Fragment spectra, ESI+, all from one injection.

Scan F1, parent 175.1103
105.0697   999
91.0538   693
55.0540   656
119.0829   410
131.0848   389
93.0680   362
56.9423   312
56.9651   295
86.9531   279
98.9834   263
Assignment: Fragments with one fitting formula: 105.0697 C8H9+, 91.0538 C7H7+, 55.0540 C4H7+. Commonly read as 91.0538 (benzyl or tropylium), though other structures fit. No formula scored well. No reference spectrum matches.

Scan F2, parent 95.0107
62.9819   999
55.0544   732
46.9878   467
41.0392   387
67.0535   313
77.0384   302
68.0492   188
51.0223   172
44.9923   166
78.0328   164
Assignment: Fragments with one fitting formula: 51.0223 C4H3+. No formula scored well. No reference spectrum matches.

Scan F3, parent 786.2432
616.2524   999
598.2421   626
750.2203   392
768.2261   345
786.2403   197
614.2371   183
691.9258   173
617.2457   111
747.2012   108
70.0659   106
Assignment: Losses from the precursor: 2 H2O to 750.2203. Fragments with one fitting formula: 70.0659 C4H8N+. No formula scored well. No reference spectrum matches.

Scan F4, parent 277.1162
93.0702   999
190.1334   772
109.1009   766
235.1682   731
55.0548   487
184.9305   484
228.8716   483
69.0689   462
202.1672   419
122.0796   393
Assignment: Best ion formula, uncertain: C12H18N2NaO4+. Some main peaks are unassigned, so the spectrum may be mixed.

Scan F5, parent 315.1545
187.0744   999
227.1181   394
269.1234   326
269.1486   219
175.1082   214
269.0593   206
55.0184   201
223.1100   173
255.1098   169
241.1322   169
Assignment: Losses from the precursor: CH2O2 to 269.1486. Ranked ion formulas (unconfirmed): C14H23N2O6+ 0.75. If right, neutral C14H22N2O6, [M+H]+. If C14H23N2O6+: fragment formulas: 269.1486 C13H21N2O4+, 187.0744 C12H11O2+, 175.1082 C7H15N2O3+, 55.0184 C3H3O+. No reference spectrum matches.

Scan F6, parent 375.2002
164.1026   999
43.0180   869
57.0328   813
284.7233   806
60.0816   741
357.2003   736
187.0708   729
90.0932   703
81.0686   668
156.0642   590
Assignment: Fragments with one fitting formula: 60.0816 C3H10N+, 57.0328 C3H5O+, 43.0180 C2H3O+. No formula scored well. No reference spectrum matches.

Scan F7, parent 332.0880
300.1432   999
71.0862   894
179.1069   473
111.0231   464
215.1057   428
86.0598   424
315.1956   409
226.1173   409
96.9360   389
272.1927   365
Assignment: Fragments with one fitting formula: 86.0598 C4H8NO+, 71.0862 C5H11+. No formula scored well. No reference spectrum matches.

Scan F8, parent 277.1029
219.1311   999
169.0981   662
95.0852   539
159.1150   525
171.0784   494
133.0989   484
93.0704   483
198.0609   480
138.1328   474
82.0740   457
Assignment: Fragments with one fitting formula: 95.0852 C7H11+, 93.0704 C7H9+. No formula scored well. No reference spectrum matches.

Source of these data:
Species: Homo sapiens
Mass spectrometer: 6545 Q-TOF LC/MS
Study: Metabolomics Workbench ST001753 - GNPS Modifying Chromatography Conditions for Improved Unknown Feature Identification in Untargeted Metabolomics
